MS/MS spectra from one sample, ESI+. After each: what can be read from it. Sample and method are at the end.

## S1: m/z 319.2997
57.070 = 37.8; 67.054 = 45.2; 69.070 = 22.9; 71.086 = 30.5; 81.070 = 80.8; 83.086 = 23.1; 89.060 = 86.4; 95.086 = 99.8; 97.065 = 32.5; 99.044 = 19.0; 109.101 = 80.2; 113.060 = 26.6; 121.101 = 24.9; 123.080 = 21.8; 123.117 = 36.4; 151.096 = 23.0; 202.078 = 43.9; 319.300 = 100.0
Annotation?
Ion formula probably C22H39O+. (p = 0.82). Eluted at 645 s.

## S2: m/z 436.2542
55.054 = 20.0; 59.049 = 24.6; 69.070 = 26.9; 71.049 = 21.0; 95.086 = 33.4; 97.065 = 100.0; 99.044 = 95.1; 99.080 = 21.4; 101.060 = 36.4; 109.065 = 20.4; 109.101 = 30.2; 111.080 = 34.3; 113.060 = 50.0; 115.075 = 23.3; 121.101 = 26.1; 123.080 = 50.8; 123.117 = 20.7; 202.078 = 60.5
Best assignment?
C20H38NO9+; most likely C20H34O9 as [M+NH4]+. No structure assigned. (p = 0.84). Eluted at 649 s.

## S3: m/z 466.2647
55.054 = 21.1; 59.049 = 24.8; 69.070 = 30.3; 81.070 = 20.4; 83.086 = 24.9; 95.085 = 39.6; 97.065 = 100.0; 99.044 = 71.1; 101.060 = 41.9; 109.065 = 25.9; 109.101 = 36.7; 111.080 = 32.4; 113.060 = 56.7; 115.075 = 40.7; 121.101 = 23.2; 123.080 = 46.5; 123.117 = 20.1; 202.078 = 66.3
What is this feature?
C21H40NO10+; most likely C21H36O10 as [M+NH4]+. No structure assigned. (p = 0.89). Eluted at 650 s.

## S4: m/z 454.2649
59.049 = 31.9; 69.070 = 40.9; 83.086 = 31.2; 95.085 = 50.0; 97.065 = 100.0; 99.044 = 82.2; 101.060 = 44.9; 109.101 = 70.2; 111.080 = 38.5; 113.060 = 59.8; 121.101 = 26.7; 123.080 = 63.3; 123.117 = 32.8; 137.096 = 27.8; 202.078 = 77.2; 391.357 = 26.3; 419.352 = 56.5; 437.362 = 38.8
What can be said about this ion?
C20H40NO10+; most likely C20H36O10 as [M+NH4]+. No structure assigned. (p = 0.83). Eluted at 650 s.

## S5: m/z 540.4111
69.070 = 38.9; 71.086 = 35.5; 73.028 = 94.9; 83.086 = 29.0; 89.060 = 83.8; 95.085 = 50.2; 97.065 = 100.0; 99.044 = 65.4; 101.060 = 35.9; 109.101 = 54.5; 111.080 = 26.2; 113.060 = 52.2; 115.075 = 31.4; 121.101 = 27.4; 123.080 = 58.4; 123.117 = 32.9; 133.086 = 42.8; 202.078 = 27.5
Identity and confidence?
C27H58NO9+; most likely C27H54O9 as [M+NH4]+. No structure assigned. A better scan would help confirm this. (p = 0.85). Eluted at 660 s.
Candidates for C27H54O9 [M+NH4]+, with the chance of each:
- CCCCCCCCCCCCCOCCOCCOCCOCCOCCOCCOCC(=O)O: 0.22
- other: 0.78

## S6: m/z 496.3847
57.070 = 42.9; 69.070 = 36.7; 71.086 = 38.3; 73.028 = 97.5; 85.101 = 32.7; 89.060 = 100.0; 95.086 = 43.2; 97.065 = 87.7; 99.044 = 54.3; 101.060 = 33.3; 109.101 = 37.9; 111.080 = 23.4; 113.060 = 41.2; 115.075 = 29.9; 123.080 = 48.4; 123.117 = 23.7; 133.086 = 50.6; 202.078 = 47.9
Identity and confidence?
C25H54NO8+; most likely C25H50O8 as [M+NH4]+. No structure assigned. Likely class: Carboxylic acids and derivatives. A better scan would help confirm this. (p = 0.87). Eluted at 662 s.
Candidates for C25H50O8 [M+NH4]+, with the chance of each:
- CCCCCCCCCCCCOCCOCCOCCOCCOCCOCCOC=O (in silico): 0.15
- other: 0.85

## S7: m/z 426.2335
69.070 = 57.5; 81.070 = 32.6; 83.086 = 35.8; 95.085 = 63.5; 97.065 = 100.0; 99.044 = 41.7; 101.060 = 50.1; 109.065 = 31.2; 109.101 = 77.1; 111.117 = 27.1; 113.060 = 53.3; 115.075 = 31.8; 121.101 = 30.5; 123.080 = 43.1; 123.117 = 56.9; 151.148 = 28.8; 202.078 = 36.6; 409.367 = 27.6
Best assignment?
C18H36NO10+; most likely C18H32O10 as [M+NH4]+. No structure assigned. (p = 0.74). Eluted at 663 s.

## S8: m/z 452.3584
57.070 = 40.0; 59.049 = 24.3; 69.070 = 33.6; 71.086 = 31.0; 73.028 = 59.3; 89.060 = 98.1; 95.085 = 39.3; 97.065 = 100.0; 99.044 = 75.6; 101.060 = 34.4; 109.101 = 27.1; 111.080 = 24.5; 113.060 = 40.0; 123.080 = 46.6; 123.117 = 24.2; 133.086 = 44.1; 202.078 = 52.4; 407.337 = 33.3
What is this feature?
C23H50NO7+; most likely C23H46O7 as [M+NH4]+. No structure assigned. Likely class: Carboxylic acids and derivatives. A better scan would help confirm this. (p = 0.81). Eluted at 664 s.
Candidates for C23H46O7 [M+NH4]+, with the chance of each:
- CCCCCCCCCCCCOCCOCCOCCOCCOCCOC=O (in silico): 0.07
- C=CCCCCCCCCCOCCOCCOCCOCCOCCOCCO: 0.06
- other: 0.87

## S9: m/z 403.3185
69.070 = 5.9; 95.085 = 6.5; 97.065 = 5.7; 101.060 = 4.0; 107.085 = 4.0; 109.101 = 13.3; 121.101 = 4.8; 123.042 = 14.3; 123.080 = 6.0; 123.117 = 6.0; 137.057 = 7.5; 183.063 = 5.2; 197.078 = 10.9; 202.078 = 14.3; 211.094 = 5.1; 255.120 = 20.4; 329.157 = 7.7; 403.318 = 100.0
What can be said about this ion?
C24H44NaO3+; most likely C24H44O3 as [M+Na]+. No structure assigned. This ion alone may not settle the call. (p = 0.77). Eluted at 666 s.

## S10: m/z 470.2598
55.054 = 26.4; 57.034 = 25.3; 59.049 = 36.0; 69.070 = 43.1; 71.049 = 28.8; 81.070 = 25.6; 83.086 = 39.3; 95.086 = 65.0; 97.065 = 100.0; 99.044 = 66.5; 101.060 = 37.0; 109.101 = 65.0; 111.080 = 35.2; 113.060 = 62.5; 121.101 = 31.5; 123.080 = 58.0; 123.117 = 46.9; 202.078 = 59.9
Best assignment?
C20H40NO11+; most likely C20H36O11 as [M+NH4]+. No structure assigned. (p = 0.86). Eluted at 669 s.

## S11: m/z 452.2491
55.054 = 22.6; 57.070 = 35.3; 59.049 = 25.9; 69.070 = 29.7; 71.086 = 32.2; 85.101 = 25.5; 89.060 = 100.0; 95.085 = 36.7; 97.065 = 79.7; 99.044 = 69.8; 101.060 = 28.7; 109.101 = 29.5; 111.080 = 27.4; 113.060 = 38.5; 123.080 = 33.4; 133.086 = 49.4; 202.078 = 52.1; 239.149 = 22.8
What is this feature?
Ion formula probably C20H38NO10+. This ion alone may not settle the call. (p = 0.83). Eluted at 669 s.

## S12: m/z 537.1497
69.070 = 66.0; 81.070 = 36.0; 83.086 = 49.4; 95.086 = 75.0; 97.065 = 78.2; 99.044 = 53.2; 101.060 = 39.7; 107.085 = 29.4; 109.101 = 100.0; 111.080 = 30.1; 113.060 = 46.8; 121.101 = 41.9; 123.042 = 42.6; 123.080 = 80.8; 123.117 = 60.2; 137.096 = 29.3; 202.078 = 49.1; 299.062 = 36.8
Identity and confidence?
Reads as siloxane background ion. A better scan would help confirm this. (p = 0.93). Eluted at 672 s.

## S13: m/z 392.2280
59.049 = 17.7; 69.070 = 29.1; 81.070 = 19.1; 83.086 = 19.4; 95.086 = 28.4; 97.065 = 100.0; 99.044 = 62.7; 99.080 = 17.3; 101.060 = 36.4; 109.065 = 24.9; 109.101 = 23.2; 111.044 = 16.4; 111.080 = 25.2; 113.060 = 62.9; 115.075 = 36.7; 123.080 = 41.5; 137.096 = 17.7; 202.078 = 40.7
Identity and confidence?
Ion formula probably C18H34NO8+. (p = 0.79). Eluted at 674 s.

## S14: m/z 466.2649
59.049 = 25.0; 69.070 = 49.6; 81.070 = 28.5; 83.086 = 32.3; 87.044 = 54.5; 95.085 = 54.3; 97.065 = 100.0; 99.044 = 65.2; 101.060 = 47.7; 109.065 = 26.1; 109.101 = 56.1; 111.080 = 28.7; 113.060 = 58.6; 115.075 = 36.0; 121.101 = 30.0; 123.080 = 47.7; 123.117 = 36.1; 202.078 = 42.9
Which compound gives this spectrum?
C21H40NO10+; most likely C21H36O10 as [M+NH4]+. No structure assigned. (p = 0.76). Eluted at 676 s.

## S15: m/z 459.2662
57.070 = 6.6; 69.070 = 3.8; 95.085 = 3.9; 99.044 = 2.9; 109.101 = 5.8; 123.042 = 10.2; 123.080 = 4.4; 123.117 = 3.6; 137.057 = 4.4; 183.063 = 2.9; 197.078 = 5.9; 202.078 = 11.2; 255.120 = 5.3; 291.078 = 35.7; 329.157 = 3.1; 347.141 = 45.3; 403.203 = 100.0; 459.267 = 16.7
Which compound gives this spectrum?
Ion formula probably C27H40O4P+. (p = 0.54). Eluted at 684 s.

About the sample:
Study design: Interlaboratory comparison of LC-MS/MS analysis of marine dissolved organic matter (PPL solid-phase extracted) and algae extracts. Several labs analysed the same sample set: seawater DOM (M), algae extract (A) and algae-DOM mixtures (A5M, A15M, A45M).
Run details: run type: pooled QC; method: laboratory 19
Project: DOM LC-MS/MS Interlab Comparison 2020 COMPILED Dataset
